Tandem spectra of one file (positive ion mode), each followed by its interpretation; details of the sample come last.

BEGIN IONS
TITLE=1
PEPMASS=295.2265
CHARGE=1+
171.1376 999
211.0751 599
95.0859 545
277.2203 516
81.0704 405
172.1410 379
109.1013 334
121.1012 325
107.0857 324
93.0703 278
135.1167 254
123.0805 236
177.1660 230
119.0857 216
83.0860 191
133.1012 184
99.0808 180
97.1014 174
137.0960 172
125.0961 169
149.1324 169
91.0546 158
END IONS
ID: C18H31O3+; most likely C18H30O3 as [M+H]+. No structure assigned. Elutes at 260 s.
Peak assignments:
- 81.0704: C6H9+
- 83.0860: C6H11+
- 91.0546: C7H7+
- 93.0703: C7H9+
- 95.0859: C7H11+
- 97.1014: C7H13+
- 99.0808: C6H11O+
- 107.0857: C8H11+
- 109.1013: C8H13+
- 119.0857: C9H11+
- 121.1012: C9H13+
- 123.0805: C8H11O+
- 125.0961: C8H13O+
- 135.1167: C10H15+
- 137.0960: C9H13O+
- 149.1324: C11H17+
- 171.1376: C10H19O2+

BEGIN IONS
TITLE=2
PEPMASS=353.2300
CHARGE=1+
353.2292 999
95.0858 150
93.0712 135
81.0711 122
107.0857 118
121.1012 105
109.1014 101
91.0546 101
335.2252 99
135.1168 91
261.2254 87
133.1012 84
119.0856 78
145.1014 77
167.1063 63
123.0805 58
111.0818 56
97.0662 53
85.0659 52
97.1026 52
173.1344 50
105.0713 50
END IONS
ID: By mass alone: 145.1014 C11H13+, 135.1168 C10H15+, 123.0805 C8H11O+, 121.1012 C9H13+, 119.0856 C9H11+, 109.1014 C8H13+, 107.0857 C8H11+, 95.0858 C7H11+, 91.0546 C7H7+. Elutes at 260 s.

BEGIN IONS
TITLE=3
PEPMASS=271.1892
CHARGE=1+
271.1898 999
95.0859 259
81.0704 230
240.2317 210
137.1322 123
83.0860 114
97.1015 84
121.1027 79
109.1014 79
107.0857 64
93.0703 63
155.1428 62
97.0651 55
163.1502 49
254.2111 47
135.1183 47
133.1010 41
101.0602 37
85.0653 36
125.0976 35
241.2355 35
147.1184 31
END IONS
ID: C15H27O4+; most likely C15H26O4 as [M+H]+. No structure assigned. Elutes at 261 s.
Chance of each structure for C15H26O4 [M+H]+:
- 42% Ethylene brassylate, O=C1CCCCCCCCCCCC(=O)OCCO1
- 9% methyl 12-acetyloxydodec-10-enoate, COC(=O)CCCCCCCCC=CCOC(C)=O
- 49% not listed
Peak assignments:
- 81.0704: C6H9+
- 83.0860: C6H11+
- 85.0653: C5H9O+
- 93.0703: C7H9+
- 95.0859: C7H11+
- 97.0651: C6H9O+
- 97.1015: C7H13+
- 101.0602: C5H9O2+
- 107.0857: C8H11+
- 109.1014: C8H13+
- 137.1322: C10H17+
- 155.1428: C10H19O+
- 271.1898: precursor

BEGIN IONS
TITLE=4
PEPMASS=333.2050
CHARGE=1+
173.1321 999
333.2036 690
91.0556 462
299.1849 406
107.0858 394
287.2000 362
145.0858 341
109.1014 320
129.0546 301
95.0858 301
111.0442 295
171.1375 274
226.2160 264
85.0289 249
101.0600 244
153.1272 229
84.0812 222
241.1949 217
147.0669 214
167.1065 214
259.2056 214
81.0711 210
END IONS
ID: Neutral losses: CH2O2 to 287.2000, C2H2O3 to 259.2056. By mass alone: 173.1321 C13H17+, 147.0669 C7H7N4+, 145.0858 C7H13O3+, 129.0546 C6H9O3+, 111.0442 C6H7O2+, 109.1014 C8H13+, 107.0858 C8H11+, 101.0600 C5H9O2+, 95.0858 C7H11+, 85.0289 C4H5O2+, 84.0812 C5H10N+. Elutes at 261 s.

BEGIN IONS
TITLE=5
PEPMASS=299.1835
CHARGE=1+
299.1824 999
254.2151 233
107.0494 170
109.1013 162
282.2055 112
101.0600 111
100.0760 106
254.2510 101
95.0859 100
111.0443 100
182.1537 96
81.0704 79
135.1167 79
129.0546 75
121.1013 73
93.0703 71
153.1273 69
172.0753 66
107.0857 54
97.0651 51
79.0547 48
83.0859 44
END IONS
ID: By mass alone: 153.1273 C10H17O+, 135.1167 C10H15+, 129.0546 C6H9O3+, 121.1013 C9H13+, 109.1013 C8H13+, 107.0857 C8H11+, 101.0600 C5H9O2+, 100.0760 C5H10NO+, 97.0651 C6H9O+, 95.0859 C7H11+, 93.0703 C7H9+, 83.0859 C6H11+, 81.0704 C6H9+, 79.0547 C6H7+. Elutes at 261 s.

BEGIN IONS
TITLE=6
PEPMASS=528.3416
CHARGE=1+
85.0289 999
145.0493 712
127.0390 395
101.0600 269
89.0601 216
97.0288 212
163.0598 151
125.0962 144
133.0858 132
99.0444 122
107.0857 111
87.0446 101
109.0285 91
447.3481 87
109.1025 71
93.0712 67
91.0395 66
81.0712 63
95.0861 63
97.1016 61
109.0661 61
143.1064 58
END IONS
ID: By mass alone: 127.0390 C6H7O3+, 125.0962 C8H13O+, 109.0285 C6H5O2+, 107.0857 C8H11+, 101.0600 C5H9O2+, 99.0444 C5H7O2+, 97.1016 C7H13+, 97.0288 C5H5O2+, 95.0861 C7H11+, 91.0395 C3H7O3+, 89.0601 C4H9O2+, 87.0446 C4H7O2+, 85.0289 C4H5O2+. Ranked ion formulas (unconfirmed): C26H52NNaO6P+ (87% of fragment height). Elutes at 262 s.

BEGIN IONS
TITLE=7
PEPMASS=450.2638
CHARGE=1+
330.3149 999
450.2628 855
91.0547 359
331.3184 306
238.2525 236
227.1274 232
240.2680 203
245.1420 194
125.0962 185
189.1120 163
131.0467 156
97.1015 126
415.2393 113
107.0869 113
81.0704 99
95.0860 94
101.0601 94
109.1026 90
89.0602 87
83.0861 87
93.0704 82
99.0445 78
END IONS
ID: By mass alone: 125.0962 C8H13O+, 101.0601 C5H9O2+, 99.0445 C5H7O2+, 97.1015 C7H13+, 95.0860 C7H11+, 93.0704 C7H9+, 91.0547 C7H7+, 89.0602 C4H9O2+, 83.0861 C6H11+, 81.0704 C6H9+. Elutes at 262 s.

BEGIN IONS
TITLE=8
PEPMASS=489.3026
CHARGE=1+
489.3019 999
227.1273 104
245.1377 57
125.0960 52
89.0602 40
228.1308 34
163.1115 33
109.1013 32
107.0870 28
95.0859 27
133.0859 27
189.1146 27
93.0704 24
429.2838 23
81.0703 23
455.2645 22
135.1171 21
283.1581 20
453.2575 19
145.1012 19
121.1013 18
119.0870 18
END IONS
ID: Neutral losses: C2H4O2 to 429.2838. By mass alone: 145.1012 C11H13+, 135.1171 C10H15+, 125.0960 C8H13O+, 121.1013 C9H13+, 109.1013 C8H13+, 95.0859 C7H11+, 93.0704 C7H9+, 89.0602 C4H9O2+, 81.0703 C6H9+. Elutes at 263 s.

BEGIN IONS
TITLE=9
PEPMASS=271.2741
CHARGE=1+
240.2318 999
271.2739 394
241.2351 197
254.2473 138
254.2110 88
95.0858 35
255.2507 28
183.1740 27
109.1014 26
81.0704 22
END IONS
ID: [M+H]+ of C16H34N2O; a weak lead is N-[3-(methylamino)propyl]dodecanamide, CCCCCCCCCCCC(=O)NCCCNC or something close to it. Elutes at 264 s.
Chance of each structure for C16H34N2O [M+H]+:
- 65% N-[3-(methylamino)propyl]dodecanamide, CCCCCCCCCCCC(=O)NCCCNC
- 35% not listed
Peak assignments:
- 240.2318: C15H30NO+
- 254.2473: C16H32NO+
- 271.2739: precursor

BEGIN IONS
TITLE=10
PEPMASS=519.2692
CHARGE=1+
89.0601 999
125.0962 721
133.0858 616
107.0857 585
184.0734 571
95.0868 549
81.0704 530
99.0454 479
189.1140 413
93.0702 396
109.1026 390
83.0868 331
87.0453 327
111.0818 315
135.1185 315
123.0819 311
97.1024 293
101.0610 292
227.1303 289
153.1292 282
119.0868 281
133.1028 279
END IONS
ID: By mass alone: 125.0962 C8H13O+, 107.0857 C8H11+, 93.0702 C7H9+, 89.0601 C4H9O2+, 81.0704 C6H9+. Elutes at 264 s.

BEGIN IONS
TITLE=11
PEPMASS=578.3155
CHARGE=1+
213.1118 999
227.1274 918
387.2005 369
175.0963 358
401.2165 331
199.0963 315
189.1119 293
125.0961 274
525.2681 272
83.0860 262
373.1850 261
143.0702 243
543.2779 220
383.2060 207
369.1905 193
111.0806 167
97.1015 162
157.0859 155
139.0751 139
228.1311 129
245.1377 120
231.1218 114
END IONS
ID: Ion formula probably C27H48NO12+. Elutes at 265 s.
Peak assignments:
- 83.0860: C6H11+
- 97.1015: C7H13+
- 111.0806: C7H11O+
- 125.0961: C8H13O+
- 139.0751: C8H11O2+
- 143.0702: C7H11O3+
- 157.0859: C8H13O3+
- 175.0963: C8H15O4+
- 189.1119: C9H17O4+
- 199.0963: C10H15O4+
- 213.1118: C11H17O4+
- 227.1274: C12H19O4+
- 245.1377: C12H21O5+
- 369.1905: C19H29O7+
- 373.1850: C18H29O8+
- 383.2060: C20H31O7+
- 387.2005: C19H31O8+
- 401.2165: C20H33O8+
- 525.2681: C27H41O10+

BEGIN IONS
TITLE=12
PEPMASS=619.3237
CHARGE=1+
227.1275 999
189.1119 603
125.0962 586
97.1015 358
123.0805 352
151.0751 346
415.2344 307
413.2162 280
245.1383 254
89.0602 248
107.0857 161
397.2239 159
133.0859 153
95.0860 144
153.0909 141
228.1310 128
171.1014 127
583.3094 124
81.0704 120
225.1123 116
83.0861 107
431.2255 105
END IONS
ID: Ion formula probably C32H47N2O10+. This spectrum alone may not be enough to confirm it. Elutes at 265 s.
Chance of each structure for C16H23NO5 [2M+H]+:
- 27% COC(=O)C1(C(O)C2C=CCCC2)NC(=O)C2CCOC21C
- 3% CN1C(=O)C(CCO)C2(C)OC(=O)C12C(O)C1C=CCCC1
- 70% not listed
Peak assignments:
- 81.0704: C6H9+
- 83.0861: C6H11+
- 89.0602: C4H9O2+
- 95.0860: C7H11+
- 97.1015: C7H13+
- 107.0857: C8H11+
- 123.0805: C8H11O+
- 125.0962: C8H13O+
- 151.0751: C9H11O2+
- 153.0909: C9H13O2+
- 171.1014: C9H15O3+
- 189.1119: C9H17O4+
- 225.1123: C12H17O4+
- 227.1275: C12H19O4+
- 245.1383: C12H21O5+
- 397.2239: C21H33O7+
- 413.2162: C21H33O8+
- 415.2344: C21H35O8+

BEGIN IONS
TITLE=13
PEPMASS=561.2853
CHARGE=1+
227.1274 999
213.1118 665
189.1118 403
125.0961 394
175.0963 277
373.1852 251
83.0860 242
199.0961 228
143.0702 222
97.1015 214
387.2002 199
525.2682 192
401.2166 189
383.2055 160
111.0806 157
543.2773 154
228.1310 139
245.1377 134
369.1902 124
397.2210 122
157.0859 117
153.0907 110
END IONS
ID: Neutral losses: H2O to 543.2773. By mass alone: 157.0859 C8H13O3+, 143.0702 C7H11O3+, 125.0961 C8H13O+, 111.0806 C7H11O+, 97.1015 C7H13+, 83.0860 C6H11+. Elutes at 266 s.

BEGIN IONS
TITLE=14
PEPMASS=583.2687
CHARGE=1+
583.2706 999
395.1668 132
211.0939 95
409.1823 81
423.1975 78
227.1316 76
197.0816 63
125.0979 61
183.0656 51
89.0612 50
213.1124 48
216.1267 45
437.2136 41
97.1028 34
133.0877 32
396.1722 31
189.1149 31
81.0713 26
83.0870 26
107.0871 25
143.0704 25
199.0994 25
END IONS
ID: Ion formula probably C27H44NaO12+. Elutes at 266 s.

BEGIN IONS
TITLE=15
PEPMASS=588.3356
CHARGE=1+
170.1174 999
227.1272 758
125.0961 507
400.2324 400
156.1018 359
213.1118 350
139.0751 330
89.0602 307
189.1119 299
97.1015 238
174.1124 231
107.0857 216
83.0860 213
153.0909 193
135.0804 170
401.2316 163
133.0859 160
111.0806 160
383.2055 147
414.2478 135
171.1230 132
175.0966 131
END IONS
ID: Ion formula probably C29H50NO11+. Elutes at 266 s.
Peak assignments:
- 83.0860: C6H11+
- 89.0602: C4H9O2+
- 97.1015: C7H13+
- 107.0857: C8H11+
- 111.0806: C7H11O+
- 125.0961: C8H13O+
- 135.0804: C9H11O+
- 139.0751: C8H11O2+
- 153.0909: C9H13O2+
- 156.1018: C8H14NO2+
- 170.1174: C9H16NO2+
- 174.1124: C8H16NO3+
- 175.0966: C8H15O4+
- 189.1119: C9H17O4+
- 213.1118: C11H17O4+
- 227.1272: C12H19O4+
- 383.2055: C20H31O7+
- 400.2324: C20H34NO7+
- 414.2478: C21H36NO7+

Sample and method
Source given for the study: environmental samples
Mass spectrometer: Q Exactive
Material: surface swab
Setting: roommates apartment
Extract: 50% ethanol swab
Study: MS Human Habitat Group 4
Repository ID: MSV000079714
